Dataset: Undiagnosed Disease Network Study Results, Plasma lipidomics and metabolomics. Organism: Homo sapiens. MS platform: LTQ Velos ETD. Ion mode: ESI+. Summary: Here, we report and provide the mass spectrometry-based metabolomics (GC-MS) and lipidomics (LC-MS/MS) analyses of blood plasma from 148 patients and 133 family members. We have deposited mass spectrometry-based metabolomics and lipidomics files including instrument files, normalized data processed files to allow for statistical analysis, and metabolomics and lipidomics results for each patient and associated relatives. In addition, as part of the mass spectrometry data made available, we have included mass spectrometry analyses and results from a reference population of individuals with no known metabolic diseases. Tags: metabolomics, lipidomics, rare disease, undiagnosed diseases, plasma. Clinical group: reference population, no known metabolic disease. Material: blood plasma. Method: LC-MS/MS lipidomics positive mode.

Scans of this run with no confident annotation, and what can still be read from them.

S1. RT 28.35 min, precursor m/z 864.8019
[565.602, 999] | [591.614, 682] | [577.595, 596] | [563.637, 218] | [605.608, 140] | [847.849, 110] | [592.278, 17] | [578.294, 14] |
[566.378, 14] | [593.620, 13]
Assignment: Ion formula C54H106NO6+; adduct and structure open. This scan alone may not settle the call.

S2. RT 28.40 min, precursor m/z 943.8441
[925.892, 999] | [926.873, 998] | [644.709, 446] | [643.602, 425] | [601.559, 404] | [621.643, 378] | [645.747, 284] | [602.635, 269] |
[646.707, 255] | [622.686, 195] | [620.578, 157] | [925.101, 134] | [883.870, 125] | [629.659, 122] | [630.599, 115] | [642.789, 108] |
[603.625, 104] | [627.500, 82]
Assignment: Tentative composition C59H111N2O6+. This ion alone may not settle the call.

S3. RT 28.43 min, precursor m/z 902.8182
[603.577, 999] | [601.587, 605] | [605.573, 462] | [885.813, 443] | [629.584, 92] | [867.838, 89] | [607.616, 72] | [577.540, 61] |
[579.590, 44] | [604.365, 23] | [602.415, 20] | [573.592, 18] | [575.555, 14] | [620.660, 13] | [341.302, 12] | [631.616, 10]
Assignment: Ion formula C57H108NO6+; adduct and structure open. This scan alone may not settle the call.

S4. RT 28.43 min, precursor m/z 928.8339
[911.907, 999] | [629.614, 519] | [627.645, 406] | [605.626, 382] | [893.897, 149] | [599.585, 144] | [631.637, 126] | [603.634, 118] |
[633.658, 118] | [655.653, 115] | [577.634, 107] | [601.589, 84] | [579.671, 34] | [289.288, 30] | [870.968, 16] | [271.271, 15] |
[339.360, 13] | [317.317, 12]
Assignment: Tentative composition C59H110NO6+.
Peaks: m/z 605.626 C41H81O2+; m/z 627.645 C44H83O+; m/z 629.614 C42H79NO2+•; m/z 631.637 C43H83O2+; m/z 633.658 C43H85O2+

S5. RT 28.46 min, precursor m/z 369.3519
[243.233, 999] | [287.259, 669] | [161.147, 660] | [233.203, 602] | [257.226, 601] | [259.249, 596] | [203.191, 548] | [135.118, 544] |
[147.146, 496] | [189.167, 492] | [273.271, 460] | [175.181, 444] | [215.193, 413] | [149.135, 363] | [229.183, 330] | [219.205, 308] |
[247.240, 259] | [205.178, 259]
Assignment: Tentative composition C27H45+. This scan alone may not settle the call. Some main peaks are unassigned, so the spectrum may be mixed.

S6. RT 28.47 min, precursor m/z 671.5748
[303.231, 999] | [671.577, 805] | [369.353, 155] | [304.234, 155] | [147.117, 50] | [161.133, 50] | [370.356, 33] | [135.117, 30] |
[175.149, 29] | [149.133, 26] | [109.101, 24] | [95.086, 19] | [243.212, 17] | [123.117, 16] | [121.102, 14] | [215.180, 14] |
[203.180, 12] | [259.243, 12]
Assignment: Tentatively the lipid CE 18:2 (C45H76O2, [M+Na]+).
Peaks: m/z 147.117 C11H15+; m/z 161.133 C12H17+; m/z 303.231 C18H32NaO2+; m/z 369.353 C27H45+; m/z 671.577 C45H76NaO2+ (precursor)

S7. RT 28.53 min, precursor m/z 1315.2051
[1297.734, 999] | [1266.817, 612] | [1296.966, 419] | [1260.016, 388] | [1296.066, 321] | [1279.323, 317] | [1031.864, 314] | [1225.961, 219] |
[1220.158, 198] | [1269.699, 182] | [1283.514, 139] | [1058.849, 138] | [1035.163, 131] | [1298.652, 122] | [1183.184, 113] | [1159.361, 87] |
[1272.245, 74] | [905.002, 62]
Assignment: Tentative composition C90H156NO4+. This ion alone may not settle the call.

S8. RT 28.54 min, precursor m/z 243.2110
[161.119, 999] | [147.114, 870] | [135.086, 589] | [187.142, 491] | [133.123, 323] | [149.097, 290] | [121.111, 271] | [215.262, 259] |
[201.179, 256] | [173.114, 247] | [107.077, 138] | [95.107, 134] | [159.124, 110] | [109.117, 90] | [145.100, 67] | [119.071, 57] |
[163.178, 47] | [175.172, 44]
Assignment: Ion formula C18H27+; adduct and structure open. This scan alone may not settle the call. Some main peaks are unassigned, so the spectrum may be mixed.

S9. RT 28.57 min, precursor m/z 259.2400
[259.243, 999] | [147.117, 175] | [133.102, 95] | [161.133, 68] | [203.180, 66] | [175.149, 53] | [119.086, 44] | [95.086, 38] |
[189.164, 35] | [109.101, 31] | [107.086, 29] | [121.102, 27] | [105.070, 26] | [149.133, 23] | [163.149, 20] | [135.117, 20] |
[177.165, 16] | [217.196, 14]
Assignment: By mass alone: 109.101 C8H13+, 95.086 C7H11+. Formula: undetermined. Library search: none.

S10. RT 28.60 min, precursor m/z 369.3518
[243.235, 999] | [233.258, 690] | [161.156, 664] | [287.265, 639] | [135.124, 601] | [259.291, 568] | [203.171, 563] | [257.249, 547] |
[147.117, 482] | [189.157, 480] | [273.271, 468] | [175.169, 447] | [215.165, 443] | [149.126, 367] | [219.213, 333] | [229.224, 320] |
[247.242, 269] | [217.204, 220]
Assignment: Tentative composition C27H45+. This scan alone may not settle the call. Some main peaks are unassigned, so the spectrum may be mixed.

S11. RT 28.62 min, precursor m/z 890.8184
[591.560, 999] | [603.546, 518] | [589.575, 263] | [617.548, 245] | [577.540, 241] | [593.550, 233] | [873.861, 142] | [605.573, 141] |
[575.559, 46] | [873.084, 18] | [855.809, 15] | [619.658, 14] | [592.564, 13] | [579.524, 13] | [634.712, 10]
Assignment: Tentative composition C56H108NO6+. Likely class: Glycerolipids. This scan alone may not settle the call.
Peaks: m/z 593.550 C38H73O4+

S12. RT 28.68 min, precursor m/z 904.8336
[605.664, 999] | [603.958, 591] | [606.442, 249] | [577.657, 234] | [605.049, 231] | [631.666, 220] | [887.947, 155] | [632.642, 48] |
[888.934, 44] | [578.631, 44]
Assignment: Tentative composition C57H110NO6+.

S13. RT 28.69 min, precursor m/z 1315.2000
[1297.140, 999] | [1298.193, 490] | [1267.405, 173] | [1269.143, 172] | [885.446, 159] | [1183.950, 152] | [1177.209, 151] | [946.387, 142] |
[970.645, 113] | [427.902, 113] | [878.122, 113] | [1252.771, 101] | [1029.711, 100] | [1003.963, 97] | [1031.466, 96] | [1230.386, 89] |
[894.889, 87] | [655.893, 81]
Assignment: Tentative composition C90H156NO4+. This ion alone may not settle the call.

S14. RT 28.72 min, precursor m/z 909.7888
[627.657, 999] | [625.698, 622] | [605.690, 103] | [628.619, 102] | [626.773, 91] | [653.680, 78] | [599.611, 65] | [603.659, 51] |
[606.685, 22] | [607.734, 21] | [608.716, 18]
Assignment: Ion formula C57H106NaO6+; adduct and structure open. This scan alone may not settle the call.

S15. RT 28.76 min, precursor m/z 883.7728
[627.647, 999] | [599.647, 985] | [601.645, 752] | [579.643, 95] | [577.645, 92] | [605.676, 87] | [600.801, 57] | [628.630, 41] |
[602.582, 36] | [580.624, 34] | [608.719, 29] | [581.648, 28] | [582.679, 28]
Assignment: C55H104NaO6+; most likely C55H104O6 as [M+Na]+. No structure assigned. Likely class: Glycerolipids. This scan alone may not settle the call.
Peaks: m/z 579.643 C40H83O+; m/z 627.647 C44H83O+

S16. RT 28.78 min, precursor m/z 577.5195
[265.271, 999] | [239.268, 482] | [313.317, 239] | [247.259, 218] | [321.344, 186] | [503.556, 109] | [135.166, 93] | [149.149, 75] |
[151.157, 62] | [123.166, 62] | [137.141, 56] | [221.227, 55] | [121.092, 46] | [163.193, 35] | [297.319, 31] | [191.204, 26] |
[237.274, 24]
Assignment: Ion formula C37H69O4+; adduct and structure open. This scan alone may not settle the call.

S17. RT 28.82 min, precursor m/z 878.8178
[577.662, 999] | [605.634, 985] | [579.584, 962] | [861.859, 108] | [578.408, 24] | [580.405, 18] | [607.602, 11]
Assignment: Tentative composition C55H108NO6+.

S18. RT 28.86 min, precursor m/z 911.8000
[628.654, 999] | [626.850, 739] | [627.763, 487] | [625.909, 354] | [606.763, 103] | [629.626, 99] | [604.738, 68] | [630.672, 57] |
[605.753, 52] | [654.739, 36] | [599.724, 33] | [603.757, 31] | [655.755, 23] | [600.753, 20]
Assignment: Tentative composition C57H108NaO6+. This scan alone may not settle the call.

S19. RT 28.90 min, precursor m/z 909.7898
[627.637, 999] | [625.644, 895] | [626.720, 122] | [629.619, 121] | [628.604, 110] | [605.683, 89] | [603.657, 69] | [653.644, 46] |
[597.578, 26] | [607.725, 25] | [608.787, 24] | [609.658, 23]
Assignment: Ion formula C57H106NaO6+; adduct and structure open. This scan alone may not settle the call.

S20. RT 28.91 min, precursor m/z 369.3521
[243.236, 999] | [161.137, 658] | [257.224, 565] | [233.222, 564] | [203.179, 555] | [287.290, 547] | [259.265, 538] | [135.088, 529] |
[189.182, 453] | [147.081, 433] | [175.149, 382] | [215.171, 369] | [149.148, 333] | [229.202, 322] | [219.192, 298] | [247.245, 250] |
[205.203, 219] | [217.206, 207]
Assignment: Tentative composition C27H45+. This scan alone may not settle the call. Some main peaks are unassigned, so the spectrum may be mixed.

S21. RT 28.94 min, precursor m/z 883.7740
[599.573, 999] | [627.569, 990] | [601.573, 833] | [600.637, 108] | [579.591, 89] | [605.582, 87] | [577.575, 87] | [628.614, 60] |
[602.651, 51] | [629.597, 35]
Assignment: C55H104NaO6+; most likely C55H104O6 as [M+Na]+. No structure assigned. This scan alone may not settle the call.
Peaks: m/z 599.573 C39H76NaO2+; m/z 627.569 C40H76NaO3+

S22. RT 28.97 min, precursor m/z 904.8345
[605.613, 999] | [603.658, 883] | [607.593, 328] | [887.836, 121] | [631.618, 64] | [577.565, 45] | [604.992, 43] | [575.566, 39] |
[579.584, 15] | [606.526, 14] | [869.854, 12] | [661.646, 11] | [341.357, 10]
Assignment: Tentative composition C57H110NO6+.

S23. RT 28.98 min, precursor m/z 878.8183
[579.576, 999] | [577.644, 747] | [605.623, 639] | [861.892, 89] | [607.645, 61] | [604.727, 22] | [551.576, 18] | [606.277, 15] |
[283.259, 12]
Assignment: Tentative composition C55H108NO6+.

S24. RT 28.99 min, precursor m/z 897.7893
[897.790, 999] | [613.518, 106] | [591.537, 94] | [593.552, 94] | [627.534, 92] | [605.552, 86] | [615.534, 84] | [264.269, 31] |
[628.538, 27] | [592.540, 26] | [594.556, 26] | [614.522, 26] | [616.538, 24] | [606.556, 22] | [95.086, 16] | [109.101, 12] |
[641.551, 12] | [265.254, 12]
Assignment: C56H106NaO6+; most likely C56H106O6 as [M+Na]+. No structure assigned. Likely class: Glycerolipids.
Peaks: m/z 95.086 C7H11+; m/z 109.101 C8H13+; m/z 265.254 C18H33O+; m/z 591.537 C38H71O4+; m/z 593.552 C38H73O4+; m/z 605.552 C39H73O4+; m/z 613.518 C38H70NaO4+; m/z 627.534 C39H72NaO4+; m/z 641.551 C40H74NaO4+; m/z 897.790 C56H106NaO6+ (precursor)

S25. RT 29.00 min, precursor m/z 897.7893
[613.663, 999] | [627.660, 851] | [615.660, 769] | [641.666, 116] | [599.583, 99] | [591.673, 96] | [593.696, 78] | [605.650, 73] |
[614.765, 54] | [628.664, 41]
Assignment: Tentative composition C56H106NaO6+. This scan alone may not settle the call.
